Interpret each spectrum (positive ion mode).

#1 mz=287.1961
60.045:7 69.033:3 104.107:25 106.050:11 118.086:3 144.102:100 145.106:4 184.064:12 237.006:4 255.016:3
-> Ion formula probably C14H27N2O4+. Retention 79 s.
Peak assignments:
60.045: C2H6NO+
104.107: C5H14NO+
106.050: C3H8NO3+
144.102: C7H14NO2+

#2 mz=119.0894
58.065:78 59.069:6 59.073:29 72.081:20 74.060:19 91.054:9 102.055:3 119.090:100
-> No confident match or formula. Retention 80 s.

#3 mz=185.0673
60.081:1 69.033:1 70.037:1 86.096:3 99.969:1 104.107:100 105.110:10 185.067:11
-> Likely choline sulfate, C[N+](C)(C)CCOS(=O)(=O)[O-] (C5H13NO4S, [M+H]+). Likely class: Organic sulfuric acids and derivatives. The selected precursor is its M+1 isotope peak. Retention 83 s.

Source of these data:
Listed for the study as a whole: Aspergillaceae sp., Meruliaceae sp.
Acquired on: Q Exactive Plus
Study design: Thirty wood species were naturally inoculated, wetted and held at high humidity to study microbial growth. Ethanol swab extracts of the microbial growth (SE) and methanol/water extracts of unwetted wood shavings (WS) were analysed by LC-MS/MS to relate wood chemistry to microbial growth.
Extract: ethanol swab extract
Material: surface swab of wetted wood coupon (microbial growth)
Method: reverse phase LC-MS/MS, Q Exactive Plus
Dataset: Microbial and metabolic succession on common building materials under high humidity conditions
